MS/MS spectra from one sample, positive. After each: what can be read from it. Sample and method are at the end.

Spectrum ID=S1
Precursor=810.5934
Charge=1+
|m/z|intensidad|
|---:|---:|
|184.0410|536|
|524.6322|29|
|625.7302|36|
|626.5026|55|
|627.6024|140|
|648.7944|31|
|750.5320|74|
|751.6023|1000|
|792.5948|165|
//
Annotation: Tentative composition C46H85NO8P+. This scan alone may not settle the call. Estimated probability 0.69. tR 3304 s.
Peak assignments: m/z 751.6023 C45H84O6P+ loss of CHNO2

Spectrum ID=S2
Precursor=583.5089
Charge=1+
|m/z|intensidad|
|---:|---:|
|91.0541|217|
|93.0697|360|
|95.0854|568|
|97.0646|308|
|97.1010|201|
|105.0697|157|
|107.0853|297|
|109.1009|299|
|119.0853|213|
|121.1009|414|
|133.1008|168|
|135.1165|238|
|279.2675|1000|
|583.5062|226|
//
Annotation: Tentative composition C39H67O3+. Estimated probability 0.51. tR 3291 s.
Peak assignments: m/z 91.0541 C7H7+ | m/z 93.0697 C7H9+ | m/z 95.0854 C7H11+ | m/z 97.0646 C6H9O+ | m/z 97.1010 C7H13+ | m/z 105.0697 C8H9+ | m/z 107.0853 C8H11+ | m/z 109.1009 C8H13+ | m/z 119.0853 C9H11+ | m/z 121.1009 C9H13+ | m/z 133.1008 C10H13+ | m/z 135.1165 C10H15+ | m/z 279.2675 C19H35O+ | m/z 583.5062 C39H67O3+ (precursor)

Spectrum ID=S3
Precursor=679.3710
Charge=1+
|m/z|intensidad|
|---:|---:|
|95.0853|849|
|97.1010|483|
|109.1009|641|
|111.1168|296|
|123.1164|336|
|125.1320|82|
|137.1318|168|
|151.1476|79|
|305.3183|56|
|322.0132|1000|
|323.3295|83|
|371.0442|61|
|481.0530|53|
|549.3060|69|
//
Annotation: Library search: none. Tentative formulas, best first: C42H51N2O6+ (score 0.12, explains 86%). By mass alone: 151.1476 C11H19+, 137.1318 C10H17+, 125.1320 C9H17+, 123.1164 C9H15+, 111.1168 C8H15+, 109.1009 C8H13+, 97.1010 C7H13+, 95.0853 C7H11+. tR 3303 s.

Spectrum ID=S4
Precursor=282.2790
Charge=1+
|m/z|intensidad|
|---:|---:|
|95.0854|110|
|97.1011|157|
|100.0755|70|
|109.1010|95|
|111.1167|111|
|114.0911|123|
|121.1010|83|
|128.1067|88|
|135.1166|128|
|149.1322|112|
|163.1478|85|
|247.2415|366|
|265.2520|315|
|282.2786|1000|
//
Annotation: A weak lead: FA 18:1 amide, C18H35NO, [M+H]+. Estimated probability 0.50. tR 3290 s.
Peak assignments: m/z 95.0854 C7H11+ loss of C11H25NO | m/z 97.1011 C7H13+ loss of C11H23NO | m/z 100.0755 C5H10NO+ loss of C13H26 | m/z 109.1010 C8H13+ loss of C10H23NO | m/z 111.1167 C8H15+ loss of C10H21NO | m/z 114.0911 C6H12NO+ loss of C12H24 | m/z 121.1010 C9H13+ loss of C9H23NO | m/z 128.1067 C7H14NO+ loss of C11H22 | m/z 135.1166 C10H15+ loss of C8H21NO | m/z 149.1322 C11H17+ loss of C7H19NO | m/z 247.2415 C18H31+ loss of H2O + NH3 | m/z 265.2520 C18H33O+ loss of NH3 | m/z 282.2786 C18H36NO+ (precursor)

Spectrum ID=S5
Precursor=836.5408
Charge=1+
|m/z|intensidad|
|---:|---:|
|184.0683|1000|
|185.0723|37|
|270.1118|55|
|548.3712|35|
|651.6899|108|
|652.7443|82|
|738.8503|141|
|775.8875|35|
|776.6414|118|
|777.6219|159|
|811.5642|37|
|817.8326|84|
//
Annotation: Tentative composition C46H79NO10P+. tR 3319 s.

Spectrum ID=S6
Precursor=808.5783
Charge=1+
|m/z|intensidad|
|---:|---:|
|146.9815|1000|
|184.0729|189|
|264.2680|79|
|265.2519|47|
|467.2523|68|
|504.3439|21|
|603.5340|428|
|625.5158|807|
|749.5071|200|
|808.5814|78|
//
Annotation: A weak lead: PC 36:2, C44H84NO8P, [M+Na]+. This scan alone may not settle the call. Estimated probability 0.64. tR 3296 s.
Peak assignments: m/z 146.9815 C2H5NaO4P+ | m/z 264.2680 C18H34N+ | m/z 265.2519 C18H33O+ | m/z 467.2523 C23H41NaO6P+ | m/z 749.5071 C41H75NaO8P+ loss of C3H9N | m/z 808.5814 C44H84NNaO8P+ (precursor)

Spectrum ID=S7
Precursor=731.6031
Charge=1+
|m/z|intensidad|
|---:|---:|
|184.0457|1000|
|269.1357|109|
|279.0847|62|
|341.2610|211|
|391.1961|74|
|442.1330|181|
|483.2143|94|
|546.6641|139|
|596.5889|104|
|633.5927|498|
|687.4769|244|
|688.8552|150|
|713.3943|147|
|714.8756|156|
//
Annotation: Tentative composition C41H84N2O6P+. This scan alone may not settle the call. tR 3297 s.

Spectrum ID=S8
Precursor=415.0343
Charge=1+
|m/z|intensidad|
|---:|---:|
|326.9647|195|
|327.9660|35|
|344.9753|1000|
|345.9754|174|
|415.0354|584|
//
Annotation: Likely inorganic or metal-containing ion. Estimated probability 0.80. tR 3314 s.

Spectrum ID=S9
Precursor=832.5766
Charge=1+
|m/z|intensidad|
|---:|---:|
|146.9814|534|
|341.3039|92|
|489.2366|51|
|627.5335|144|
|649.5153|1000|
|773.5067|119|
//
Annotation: A weak lead: PC 38:4, C46H84NO8P, [M+Na]+. Estimated probability 0.50. tR 3315 s.
Peak assignments: m/z 146.9814 C2H5NaO4P+ | m/z 341.3039 C21H41O3+ | m/z 489.2366 C25H39NaO6P+ | m/z 773.5067 C43H75NaO8P+ loss of C3H9N

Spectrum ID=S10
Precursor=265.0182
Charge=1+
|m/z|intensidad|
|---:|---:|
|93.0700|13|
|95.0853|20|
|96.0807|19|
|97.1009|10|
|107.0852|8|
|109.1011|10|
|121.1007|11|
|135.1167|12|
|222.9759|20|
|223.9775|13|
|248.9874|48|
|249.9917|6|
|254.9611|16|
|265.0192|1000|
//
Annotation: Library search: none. Formula: undetermined. tR 3318 s.

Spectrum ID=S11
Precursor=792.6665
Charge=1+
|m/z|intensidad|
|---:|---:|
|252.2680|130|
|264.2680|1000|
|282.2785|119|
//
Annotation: A weak lead: HexCer 42:2;O2, C48H91NO8, [M+H-H2O]+. Estimated probability 0.55. tR 3315 s.
Peak assignments: m/z 252.2680 C17H34N+ | m/z 264.2680 C18H34N+ | m/z 282.2785 C18H36NO+

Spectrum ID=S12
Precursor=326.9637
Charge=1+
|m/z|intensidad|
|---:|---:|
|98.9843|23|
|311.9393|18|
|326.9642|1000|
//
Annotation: Likely inorganic or metal-containing ion. This scan alone may not settle the call. Estimated probability 0.70. tR 3321 s.

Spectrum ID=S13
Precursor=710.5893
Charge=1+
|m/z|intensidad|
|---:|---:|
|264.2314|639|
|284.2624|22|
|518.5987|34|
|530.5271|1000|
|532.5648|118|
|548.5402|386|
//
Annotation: Likely the lipid HexCer 36:1;O2 (C42H81NO8, [M+H-H2O]+). Estimated probability 0.79. tR 3328 s.
Peak assignments: m/z 264.2314 C17H30NO+ | m/z 530.5271 C36H68NO+ loss of C6H12O6 | m/z 548.5402 C36H70NO2+ loss of C6H10O5

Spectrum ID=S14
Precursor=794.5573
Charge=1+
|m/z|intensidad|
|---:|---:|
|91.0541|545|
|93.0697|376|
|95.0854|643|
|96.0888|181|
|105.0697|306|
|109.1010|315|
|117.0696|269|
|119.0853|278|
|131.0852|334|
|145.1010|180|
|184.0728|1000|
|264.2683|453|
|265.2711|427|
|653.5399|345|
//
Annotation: Tentative composition C45H79NO8P+. The selected precursor is its M+2 isotope peak. Estimated probability 0.54. tR 3328 s.

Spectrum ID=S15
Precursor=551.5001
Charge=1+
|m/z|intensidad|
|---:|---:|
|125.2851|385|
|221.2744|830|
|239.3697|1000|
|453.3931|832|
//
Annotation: Composition C35H67O4+; not identified further. This scan alone may not settle the call. tR 3310 s.

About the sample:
Source: Mus musculus
Mass spectrometer: LTQ Orbitrap Velos
Method: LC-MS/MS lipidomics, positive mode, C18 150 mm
Extract: MPLEx chloroform/methanol, lipid phase
Time: 1 days
Material: brain cortex
Treatment: wild-type West Nile virus
Strain: C57BL/6J
Study: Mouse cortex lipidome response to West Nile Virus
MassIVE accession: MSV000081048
